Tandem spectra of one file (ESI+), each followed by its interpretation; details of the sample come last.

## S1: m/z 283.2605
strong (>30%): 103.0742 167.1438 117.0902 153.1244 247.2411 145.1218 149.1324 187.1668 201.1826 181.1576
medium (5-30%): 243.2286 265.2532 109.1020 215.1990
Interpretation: Tentative composition C18H35O2+. tR 92 s.
Assigned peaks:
- 265.2532 C18H33O+ (loss of H2O)
- 247.2411 C18H31+ (loss of 2 H2O)
- 243.2286 C15H31O2+ (loss of C3H4)
- 215.1990 C13H27O2+ (loss of C5H8)
- 201.1826 C12H25O2+ (loss of C6H10)
- 187.1668 C11H23O2+ (loss of C7H12)
- 181.1576 C12H21O+
- 167.1438 C11H19O+
- 149.1324 C11H17+
- 145.1218 C8H17O2+
- 117.0902 C6H13O2+
- 109.1020 C8H13+
- 103.0742 C5H11O2+

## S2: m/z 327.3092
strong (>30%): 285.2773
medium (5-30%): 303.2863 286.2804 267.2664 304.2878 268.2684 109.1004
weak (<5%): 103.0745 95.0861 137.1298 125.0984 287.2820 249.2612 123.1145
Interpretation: Tentative composition C20H40NO2+. What was isolated is the M+1 isotope of that ion. tR 98 s.

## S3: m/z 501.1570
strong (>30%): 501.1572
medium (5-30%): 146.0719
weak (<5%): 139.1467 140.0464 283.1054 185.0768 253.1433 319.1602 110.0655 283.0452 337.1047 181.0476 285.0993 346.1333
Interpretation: Tentatively Kelampayoside A, COc1cc(OC2OC(COC3OCC(O)(CO)C3O)C(O)C(O)C2O)cc(OC)c1OC or a related isomer (C20H30O13, [M+Na]+). Another ion of the same compound would help confirm this. tR 137 s.
Assigned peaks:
- 501.1572 precursor
- 283.0452 C12H11O8+
- 253.1433 C14H21O4+
- 185.0768 C7H14NaO4+
- 139.1467 C10H19+

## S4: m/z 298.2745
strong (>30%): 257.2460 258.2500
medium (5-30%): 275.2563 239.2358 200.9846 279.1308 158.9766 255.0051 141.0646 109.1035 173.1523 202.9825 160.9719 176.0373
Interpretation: Tentative composition C18H36NO2+. tR 227 s.
Assigned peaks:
- 257.2460 C16H33O2+ (loss of C2H3N)
- 239.2358 C16H31O+ (loss of C2H5NO)
- 173.1523 C10H21O2+

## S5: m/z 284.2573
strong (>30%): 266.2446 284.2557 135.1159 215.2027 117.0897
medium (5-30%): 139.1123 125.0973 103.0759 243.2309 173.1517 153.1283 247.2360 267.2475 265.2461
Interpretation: Tentative composition C17H34NO2+. tR 267 s.

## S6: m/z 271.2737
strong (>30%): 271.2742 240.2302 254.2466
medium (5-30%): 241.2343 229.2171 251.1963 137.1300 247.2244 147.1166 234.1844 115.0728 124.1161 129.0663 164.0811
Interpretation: Tentative composition C16H35N2O+. tR 272 s.
Assigned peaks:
- 271.2742 precursor
- 254.2466 C16H32NO+ (loss of NH3)
- 240.2302 C15H30NO+ (loss of CH5N)
- 147.1166 C11H15+
- 137.1300 C10H17+

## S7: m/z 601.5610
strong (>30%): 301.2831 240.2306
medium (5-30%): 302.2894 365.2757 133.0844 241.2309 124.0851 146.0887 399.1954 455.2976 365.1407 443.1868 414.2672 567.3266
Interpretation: Likely formula C17H36N2O2 ([2M+H]+, ion C34H73N4O4+). Another ion of the same compound would help confirm this. tR 274 s.
Assigned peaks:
- 301.2831 C17H37N2O2+
- 240.2306 C15H30NO+
- 124.0851 C6H10N3+

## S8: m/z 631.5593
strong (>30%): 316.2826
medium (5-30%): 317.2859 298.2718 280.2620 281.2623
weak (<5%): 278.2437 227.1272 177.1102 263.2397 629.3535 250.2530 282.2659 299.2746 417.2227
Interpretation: Tentative composition C36H75N2O6+. tR 283 s.
Assigned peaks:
- 316.2826 C18H38NO3+
- 298.2718 C18H36NO2+
- 280.2620 C18H34NO+
- 278.2437 C18H32NO+
- 227.1272 C12H19O4+

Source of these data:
Organism or sample type: Homo sapiens
Acquired on: maXis
Study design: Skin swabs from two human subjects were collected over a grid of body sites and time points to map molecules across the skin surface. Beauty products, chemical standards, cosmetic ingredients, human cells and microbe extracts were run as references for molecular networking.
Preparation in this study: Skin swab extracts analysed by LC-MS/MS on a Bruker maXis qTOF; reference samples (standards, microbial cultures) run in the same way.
Material: skin swab
Project: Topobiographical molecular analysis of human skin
